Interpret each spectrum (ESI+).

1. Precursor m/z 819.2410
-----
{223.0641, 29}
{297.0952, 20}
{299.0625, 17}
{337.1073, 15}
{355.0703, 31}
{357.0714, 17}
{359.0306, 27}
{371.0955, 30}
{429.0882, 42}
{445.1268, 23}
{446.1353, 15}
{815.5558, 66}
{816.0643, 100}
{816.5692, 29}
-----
Likely siloxane background ion. This scan alone may not settle the call. Retention time: 6.4 min.

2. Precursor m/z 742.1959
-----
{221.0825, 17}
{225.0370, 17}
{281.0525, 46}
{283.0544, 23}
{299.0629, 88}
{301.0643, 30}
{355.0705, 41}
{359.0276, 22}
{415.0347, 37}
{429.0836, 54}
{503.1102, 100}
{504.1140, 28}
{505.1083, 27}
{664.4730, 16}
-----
Formula candidates: C35H36NO17+ (93% of fragment height). Retention time: 6.4 min.

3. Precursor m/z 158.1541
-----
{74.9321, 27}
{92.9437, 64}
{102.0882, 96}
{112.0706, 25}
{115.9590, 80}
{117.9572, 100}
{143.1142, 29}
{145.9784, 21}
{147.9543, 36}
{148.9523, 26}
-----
Likely inorganic or metal-containing ion. This scan alone may not settle the call. Retention time: 6.6 min.

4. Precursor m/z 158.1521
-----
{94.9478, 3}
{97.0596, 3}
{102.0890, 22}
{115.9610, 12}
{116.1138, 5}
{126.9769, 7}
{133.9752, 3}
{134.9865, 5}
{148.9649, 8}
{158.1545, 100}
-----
Likely inorganic or metal-containing ion. This scan alone may not settle the call. Retention time: 6.8 min.

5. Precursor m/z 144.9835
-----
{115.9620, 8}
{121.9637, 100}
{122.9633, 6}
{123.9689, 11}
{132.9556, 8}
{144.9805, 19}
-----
Ion formula probably C5H2N2NaS+. This scan alone may not settle the call. Much of the strong signal is not assigned to this ion. Retention time: 6.8 min.

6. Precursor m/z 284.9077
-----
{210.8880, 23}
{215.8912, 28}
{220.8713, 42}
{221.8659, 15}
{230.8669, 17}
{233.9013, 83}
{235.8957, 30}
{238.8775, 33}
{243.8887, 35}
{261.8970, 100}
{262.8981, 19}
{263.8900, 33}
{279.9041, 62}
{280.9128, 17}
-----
Likely inorganic or metal-containing ion. This scan alone may not settle the call. Retention time: 6.9 min.

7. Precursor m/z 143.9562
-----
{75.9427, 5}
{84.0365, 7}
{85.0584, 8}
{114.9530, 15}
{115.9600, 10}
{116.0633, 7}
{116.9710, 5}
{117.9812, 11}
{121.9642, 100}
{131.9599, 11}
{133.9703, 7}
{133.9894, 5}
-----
Likely inorganic or metal-containing ion. This scan alone may not settle the call. Retention time: 7.0 min.

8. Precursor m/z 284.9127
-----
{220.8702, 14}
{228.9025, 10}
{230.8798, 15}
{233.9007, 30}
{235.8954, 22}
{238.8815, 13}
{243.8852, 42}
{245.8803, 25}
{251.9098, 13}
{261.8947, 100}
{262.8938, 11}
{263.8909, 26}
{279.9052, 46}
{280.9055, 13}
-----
Likely inorganic or metal-containing ion. Retention time: 7.0 min.

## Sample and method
Source: Homo sapiens
Acquired on: maXis
Study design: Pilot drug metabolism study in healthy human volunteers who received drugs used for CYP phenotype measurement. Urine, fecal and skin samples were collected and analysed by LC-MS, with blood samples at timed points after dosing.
Material: feces
Clinical group: healthy
Dataset: DrugMetabolism
